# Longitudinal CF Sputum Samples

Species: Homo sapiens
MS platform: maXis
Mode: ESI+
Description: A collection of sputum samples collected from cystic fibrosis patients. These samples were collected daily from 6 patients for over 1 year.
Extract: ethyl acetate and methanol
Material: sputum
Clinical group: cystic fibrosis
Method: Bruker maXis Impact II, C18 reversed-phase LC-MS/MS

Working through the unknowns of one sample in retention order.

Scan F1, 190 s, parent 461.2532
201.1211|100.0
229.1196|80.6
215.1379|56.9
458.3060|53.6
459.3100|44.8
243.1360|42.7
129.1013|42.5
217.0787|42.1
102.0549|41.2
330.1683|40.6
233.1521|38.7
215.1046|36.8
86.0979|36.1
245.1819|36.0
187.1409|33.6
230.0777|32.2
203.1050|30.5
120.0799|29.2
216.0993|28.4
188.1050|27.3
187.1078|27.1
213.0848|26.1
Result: Fragments with one fitting formula: 102.0549 C4H8NO2+.

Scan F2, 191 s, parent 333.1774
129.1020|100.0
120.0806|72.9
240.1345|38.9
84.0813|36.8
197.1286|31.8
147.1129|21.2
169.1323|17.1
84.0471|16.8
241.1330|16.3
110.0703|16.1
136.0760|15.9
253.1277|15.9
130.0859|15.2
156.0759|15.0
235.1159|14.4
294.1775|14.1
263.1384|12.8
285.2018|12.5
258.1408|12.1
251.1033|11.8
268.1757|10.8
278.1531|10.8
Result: Fragments with one fitting formula: 147.1129 C6H15N2O2+, 136.0760 C8H10NO+, 130.0859 C6H12NO2+, 129.1020 C6H13N2O+, 120.0806 C8H10N+.

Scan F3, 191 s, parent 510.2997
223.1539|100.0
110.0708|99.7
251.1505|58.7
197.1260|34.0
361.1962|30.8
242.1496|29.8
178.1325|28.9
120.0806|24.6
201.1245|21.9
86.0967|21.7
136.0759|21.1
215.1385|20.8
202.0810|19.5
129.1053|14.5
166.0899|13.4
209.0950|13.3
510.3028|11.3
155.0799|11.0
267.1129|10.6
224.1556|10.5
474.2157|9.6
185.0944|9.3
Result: Ion C23H40N7O6+, likely [M+H]+ of C23H39N7O6; structure open. (p = 0.85).
Assigned peaks: 86.0967 = C5H12N+; 110.0708 = C5H8N3+; 120.0806 = C8H10N+; 136.0759 = C8H10NO+; 155.0799 = C5H9N5O+•; 197.1260 = C8H15N5O+•; 209.0950 = C15H13O+; 215.1385 = C10H19N2O3+; 223.1539 = C10H23O5+; 242.1496 = C11H20N3O3+; 251.1505 = C12H19N4O2+; 267.1129 = C16H15N2O2+; 361.1962 = C14H27N5O6+•; 510.3028 = C23H40N7O6+ (precursor)

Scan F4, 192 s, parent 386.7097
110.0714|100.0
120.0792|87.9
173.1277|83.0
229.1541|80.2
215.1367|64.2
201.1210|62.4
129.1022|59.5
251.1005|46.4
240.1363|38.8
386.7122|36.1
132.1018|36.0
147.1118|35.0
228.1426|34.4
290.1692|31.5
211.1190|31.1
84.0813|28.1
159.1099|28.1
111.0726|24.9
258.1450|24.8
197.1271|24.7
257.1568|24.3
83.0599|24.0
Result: Fragments with one fitting formula: 132.1018 C6H14NO2+, 129.1022 C6H13N2O+, 110.0714 C5H8N3+, 83.0599 C4H7N2+.

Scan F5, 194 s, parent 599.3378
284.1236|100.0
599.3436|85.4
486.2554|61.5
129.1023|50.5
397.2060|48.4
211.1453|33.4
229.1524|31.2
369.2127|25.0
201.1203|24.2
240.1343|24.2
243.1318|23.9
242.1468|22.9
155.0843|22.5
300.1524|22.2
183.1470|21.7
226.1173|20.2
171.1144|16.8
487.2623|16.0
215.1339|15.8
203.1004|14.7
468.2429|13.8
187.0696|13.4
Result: Fragments with one fitting formula: 129.1023 C6H13N2O+.

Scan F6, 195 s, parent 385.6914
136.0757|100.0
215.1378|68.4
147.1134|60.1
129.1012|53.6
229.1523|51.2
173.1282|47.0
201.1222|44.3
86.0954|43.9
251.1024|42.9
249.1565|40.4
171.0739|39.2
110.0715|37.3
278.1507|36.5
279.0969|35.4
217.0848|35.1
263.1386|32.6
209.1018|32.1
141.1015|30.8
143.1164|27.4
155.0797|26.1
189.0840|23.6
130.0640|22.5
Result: Fragments with one fitting formula: 173.1282 C8H17N2O2+, 136.0757 C8H10NO+, 110.0715 C5H8N3+.

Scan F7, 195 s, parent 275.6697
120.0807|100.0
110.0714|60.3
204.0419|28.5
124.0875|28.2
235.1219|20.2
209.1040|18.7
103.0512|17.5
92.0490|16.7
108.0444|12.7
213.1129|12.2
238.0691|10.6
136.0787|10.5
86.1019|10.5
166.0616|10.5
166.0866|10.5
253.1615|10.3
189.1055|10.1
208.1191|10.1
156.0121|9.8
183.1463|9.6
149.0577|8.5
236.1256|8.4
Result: Unknown.

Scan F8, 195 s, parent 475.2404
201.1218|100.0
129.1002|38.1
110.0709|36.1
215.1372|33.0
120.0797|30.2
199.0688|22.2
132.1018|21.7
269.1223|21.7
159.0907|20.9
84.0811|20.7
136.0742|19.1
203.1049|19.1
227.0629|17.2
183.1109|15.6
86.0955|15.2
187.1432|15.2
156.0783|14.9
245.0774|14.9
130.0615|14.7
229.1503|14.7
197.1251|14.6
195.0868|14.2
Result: Fragments with one fitting formula: 132.1018 C6H14NO2+, 110.0709 C5H8N3+, 84.0811 C5H10N+.

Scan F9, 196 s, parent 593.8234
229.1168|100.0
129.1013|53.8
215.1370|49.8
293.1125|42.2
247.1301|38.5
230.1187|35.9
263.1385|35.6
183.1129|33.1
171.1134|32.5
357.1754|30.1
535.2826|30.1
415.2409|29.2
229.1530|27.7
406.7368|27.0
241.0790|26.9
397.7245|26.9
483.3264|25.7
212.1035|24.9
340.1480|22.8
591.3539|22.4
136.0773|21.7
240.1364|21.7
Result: Unknown.

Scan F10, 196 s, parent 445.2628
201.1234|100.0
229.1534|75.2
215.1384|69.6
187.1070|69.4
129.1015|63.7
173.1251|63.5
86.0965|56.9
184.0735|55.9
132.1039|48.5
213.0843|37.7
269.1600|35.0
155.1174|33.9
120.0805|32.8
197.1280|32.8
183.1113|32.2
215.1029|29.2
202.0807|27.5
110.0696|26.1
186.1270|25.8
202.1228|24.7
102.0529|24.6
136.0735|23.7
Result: Fragments with one fitting formula: 155.1174 C8H15N2O+, 120.0805 C8H10N+, 86.0965 C5H12N+.

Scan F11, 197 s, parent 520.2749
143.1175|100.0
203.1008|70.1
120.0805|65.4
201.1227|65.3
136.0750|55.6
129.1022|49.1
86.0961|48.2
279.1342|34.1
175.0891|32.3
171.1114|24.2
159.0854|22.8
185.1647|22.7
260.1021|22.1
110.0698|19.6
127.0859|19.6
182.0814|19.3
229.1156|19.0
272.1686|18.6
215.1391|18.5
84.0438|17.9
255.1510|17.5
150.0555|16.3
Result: Best ion formula, uncertain: C25H38N5O7+. (p = 0.55).
Assigned peaks: 84.0438 = C4H6NO+; 86.0961 = C5H12N+; 120.0805 = C8H10N+; 127.0859 = C6H11N2O+; 129.1022 = C6H13N2O+; 136.0750 = C8H10NO+; 143.1175 = C7H15N2O+; 150.0555 = C8H8NO2+; 182.0814 = C9H12NO3+; 185.1647 = C10H21N2O+; 201.1227 = C9H17N2O3+; 215.1391 = C10H19N2O3+; 229.1156 = C8H15N5O3+•; 260.1021 = C13H14N3O3+; 279.1342 = C14H19N2O4+

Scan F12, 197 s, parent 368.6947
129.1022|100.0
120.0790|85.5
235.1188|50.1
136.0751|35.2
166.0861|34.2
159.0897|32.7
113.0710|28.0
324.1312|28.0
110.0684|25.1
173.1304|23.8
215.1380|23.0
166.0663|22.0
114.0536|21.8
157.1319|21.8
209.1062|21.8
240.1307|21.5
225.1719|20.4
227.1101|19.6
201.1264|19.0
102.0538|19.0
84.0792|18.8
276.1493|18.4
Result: Fragments with one fitting formula: 166.0861 C9H12NO2+, 136.0751 C8H10NO+, 129.1022 C6H13N2O+, 113.0710 C5H9N2O+.

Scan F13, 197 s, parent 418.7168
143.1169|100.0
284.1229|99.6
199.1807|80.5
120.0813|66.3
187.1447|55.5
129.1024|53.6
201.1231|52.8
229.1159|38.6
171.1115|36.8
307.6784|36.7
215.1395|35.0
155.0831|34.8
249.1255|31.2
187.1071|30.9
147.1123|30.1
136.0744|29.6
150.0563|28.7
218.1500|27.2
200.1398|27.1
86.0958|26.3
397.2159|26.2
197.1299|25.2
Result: Fragments with one fitting formula: 147.1123 C6H15N2O2+, 129.1024 C6H13N2O+, 86.0958 C5H12N+.

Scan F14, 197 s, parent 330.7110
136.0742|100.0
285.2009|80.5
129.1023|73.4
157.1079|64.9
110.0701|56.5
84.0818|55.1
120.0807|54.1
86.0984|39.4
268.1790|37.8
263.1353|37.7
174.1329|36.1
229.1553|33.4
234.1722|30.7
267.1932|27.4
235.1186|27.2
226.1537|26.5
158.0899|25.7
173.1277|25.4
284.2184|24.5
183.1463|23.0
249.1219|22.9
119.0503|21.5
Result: Fragments with one fitting formula: 129.1023 C6H13N2O+, 120.0807 C8H10N+.

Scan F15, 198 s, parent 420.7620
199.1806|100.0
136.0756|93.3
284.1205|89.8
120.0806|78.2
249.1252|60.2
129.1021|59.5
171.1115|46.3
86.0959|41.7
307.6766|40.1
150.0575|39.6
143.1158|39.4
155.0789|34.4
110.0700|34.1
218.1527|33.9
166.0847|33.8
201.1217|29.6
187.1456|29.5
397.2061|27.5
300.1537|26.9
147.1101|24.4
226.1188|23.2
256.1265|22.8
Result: Fragments with one fitting formula: 136.0756 C8H10NO+, 129.1021 C6H13N2O+, 120.0806 C8H10N+, 86.0959 C5H12N+.

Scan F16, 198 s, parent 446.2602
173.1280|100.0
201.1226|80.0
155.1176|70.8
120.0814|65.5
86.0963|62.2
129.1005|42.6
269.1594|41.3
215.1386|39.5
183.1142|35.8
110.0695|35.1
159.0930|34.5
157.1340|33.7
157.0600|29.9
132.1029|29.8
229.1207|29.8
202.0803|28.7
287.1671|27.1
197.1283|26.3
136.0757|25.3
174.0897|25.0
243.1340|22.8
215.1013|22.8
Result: Best ion formula, uncertain: C19H36N5O7+. The call may need more than this one scan. (p = 0.59).
Assigned peaks: 86.0963 = C5H12N+; 120.0814 = C8H10N+; 136.0757 = C8H10NO+; 155.1176 = C8H15N2O+; 157.0600 = C6H9N2O3+; 157.1340 = C8H17N2O+; 173.1280 = C8H17N2O2+; 174.0897 = C9H10N4+•; 197.1283 = C10H17N2O2+; 201.1226 = C9H17N2O3+; 215.1386 = C10H19N2O3+; 229.1207 = C13H15N3O+•; 243.1340 = C11H19N2O4+

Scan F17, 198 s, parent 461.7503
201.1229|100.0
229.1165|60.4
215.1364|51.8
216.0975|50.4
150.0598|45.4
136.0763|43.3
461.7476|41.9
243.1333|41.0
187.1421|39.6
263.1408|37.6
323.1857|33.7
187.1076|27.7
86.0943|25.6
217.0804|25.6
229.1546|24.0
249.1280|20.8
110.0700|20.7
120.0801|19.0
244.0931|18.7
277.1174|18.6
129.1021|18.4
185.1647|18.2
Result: Fragments with one fitting formula: 129.1021 C6H13N2O+, 120.0801 C8H10N+.

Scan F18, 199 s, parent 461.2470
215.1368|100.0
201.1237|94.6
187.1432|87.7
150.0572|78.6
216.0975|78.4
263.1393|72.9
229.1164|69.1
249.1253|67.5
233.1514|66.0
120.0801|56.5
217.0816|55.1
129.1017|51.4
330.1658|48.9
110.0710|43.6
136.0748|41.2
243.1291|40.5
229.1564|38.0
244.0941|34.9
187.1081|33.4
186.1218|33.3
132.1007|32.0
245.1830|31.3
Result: Fragments with one fitting formula: 129.1017 C6H13N2O+, 120.0801 C8H10N+, 110.0710 C5H8N3+.

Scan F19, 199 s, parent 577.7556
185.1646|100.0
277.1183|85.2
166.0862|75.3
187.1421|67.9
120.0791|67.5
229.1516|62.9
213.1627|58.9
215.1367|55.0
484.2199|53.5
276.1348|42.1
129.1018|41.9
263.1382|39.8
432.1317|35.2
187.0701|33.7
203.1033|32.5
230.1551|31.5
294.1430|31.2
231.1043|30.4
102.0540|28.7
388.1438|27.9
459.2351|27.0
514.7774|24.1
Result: Fragments with one fitting formula: 166.0862 C9H12NO2+, 129.1018 C6H13N2O+.

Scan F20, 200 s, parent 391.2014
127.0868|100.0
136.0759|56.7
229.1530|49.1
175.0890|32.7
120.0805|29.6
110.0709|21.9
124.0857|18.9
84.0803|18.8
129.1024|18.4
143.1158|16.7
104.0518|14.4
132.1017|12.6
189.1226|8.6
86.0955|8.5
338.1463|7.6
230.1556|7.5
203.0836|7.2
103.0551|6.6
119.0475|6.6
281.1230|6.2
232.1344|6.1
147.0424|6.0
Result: Fragments with one fitting formula: 136.0759 C8H10NO+, 132.1017 C6H14NO2+, 129.1024 C6H13N2O+, 127.0868 C6H11N2O+, 120.0805 C8H10N+, 110.0709 C5H8N3+, 84.0803 C5H10N+.

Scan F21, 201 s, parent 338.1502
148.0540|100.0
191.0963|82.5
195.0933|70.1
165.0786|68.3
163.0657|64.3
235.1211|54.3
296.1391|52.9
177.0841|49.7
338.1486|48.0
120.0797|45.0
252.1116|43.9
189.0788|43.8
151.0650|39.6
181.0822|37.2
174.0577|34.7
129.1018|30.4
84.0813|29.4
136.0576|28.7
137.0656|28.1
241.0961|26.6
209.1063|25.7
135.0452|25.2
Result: Ion C16H21FN3O4+, likely [M+H]+ of C16H20FN3O4; structure open. Class: Oxazinanes. (p = 0.97).
Assigned peaks: 84.0813 = C5H10N+; 120.0797 = C8H10N+; 129.1018 = C6H13N2O+; 135.0452 = C5H8FO3+; 163.0657 = C9H8FN2+; 174.0577 = C10H7FN2+•; 195.0933 = C10H12FN2O+; 209.1063 = C14H13N2+; 241.0961 = C14H13N2O2+ (loss of C2H8FNO2); 296.1391 = C14H19FN3O3+ (loss of C2H2O); 338.1486 = C16H21FN3O4+ (precursor)

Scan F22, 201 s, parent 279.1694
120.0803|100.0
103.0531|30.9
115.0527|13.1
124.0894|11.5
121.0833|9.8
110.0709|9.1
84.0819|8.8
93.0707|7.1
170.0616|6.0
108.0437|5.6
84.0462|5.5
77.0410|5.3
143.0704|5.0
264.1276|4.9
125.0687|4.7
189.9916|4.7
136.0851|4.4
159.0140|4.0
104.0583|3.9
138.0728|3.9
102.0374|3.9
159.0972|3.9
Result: [M+H]+ of C15H22N2O3; a weak lead is Phenylalanylisoleucine, CCC(C)C(NC(=O)C(N)Cc1ccccc1)C(=O)O or something close to it. Class: Carboxylic acids and derivatives. (p = 0.56).
Assigned peaks: 93.0707 = C7H9+; 108.0437 = C6H6NO+; 120.0803 = C8H10N+; 143.0704 = C7H11O3+
